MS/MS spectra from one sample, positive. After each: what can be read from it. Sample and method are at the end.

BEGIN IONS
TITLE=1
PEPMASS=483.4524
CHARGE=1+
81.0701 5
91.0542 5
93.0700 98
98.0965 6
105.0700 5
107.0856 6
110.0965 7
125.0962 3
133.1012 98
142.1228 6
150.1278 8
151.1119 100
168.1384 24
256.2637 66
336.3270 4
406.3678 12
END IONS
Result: Ion formula probably C29H59N2O3+. Another ion of the same compound would help confirm this. Confidence 0.88. Retention time: 11.8 min.
Peak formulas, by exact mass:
  81.0701 = C6H9+
  91.0542 = C7H7+
  93.0700 = C7H9+
  98.0965 = C6H12N+
  105.0700 = C8H9+
  107.0856 = C8H11+
  110.0965 = C7H12N+
  133.1012 = C10H13+
  142.1228 = C8H16NO+
  150.1278 = C10H16N+
  151.1119 = C10H15O+
  168.1384 = C10H18NO+
  256.2637 = C16H34NO+
  336.3270 = C22H42NO+
  406.3678 = C26H48NO2+ loss of C3H11NO

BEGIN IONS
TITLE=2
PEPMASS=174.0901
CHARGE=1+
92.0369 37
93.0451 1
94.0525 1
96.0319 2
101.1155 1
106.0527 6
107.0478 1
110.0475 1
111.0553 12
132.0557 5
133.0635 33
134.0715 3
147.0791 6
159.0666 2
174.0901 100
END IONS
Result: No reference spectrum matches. No formula scored well. Neutral losses: HCN to 147.0791. By mass alone: 134.0715 C7H8N3+, 132.0557 C7H6N3+. Retention time: 11.8 min.

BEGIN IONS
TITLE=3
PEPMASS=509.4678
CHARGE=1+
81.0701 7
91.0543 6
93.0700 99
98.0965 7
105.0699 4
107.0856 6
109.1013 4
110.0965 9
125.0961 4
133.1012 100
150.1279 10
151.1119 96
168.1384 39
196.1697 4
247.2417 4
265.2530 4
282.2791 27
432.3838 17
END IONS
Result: Ion formula probably C31H61N2O3+. Another ion of the same compound would help confirm this. Confidence 0.86. Retention time: 11.9 min.
Peak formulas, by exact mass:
  81.0701 = C6H9+
  91.0543 = C7H7+
  93.0700 = C7H9+
  98.0965 = C6H12N+
  105.0699 = C8H9+
  107.0856 = C8H11+
  109.1013 = C8H13+
  110.0965 = C7H12N+
  125.0961 = C8H13O+
  133.1012 = C10H13+
  150.1279 = C10H16N+
  151.1119 = C10H15O+
  168.1384 = C10H18NO+
  247.2417 = C18H31+
  265.2530 = C18H33O+
  282.2791 = C18H36NO+
  432.3838 = C28H50NO2+ loss of C3H11NO

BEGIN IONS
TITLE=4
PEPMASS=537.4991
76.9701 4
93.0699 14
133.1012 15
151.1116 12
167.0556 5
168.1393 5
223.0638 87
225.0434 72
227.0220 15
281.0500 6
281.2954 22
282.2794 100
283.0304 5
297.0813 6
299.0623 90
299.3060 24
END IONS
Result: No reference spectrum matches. No formula scored well. By mass alone: 151.1116 C10H15O+, 133.1012 C10H13+, 93.0699 C7H9+. Retention time: 11.9 min.

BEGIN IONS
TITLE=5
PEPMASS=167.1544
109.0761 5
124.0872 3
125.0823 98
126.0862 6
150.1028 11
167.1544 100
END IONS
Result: Ion formula probably C10H19N2+. This spectrum alone may not be enough to confirm it. Retention time: 11.9 min.

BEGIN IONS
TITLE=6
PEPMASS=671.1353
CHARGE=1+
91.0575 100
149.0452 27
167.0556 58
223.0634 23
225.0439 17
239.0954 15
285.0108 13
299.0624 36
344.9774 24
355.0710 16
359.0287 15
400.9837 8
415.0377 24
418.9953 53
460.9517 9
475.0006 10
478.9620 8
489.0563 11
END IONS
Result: Reads as siloxane background ion. Confidence 0.95. Retention time: 11.7 min.

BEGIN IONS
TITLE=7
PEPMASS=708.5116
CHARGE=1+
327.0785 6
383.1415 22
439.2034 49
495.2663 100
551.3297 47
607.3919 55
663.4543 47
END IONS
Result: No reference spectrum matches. Candidate ion formulas, none certain: C44H71NO4P+ (85% of fragment height). Neutral losses: C2H7N to 663.4543. Retention time: 11.9 min.

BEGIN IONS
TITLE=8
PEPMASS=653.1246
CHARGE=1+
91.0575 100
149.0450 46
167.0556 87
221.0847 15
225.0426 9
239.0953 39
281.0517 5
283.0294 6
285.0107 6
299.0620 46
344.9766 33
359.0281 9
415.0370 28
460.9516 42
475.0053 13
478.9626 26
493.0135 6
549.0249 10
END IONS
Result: Reads as siloxane background ion. Confidence 0.95. Retention time: 11.9 min.

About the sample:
Source given for the study: environmental samples
Acquired on: Q Exactive
Study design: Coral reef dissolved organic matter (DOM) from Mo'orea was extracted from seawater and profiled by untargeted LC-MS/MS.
Setting: coral reef, Mo'orea
Method: Q Exactive LC-MS/MS, PPL extract
Material: seawater DOM (PPL extract)
Data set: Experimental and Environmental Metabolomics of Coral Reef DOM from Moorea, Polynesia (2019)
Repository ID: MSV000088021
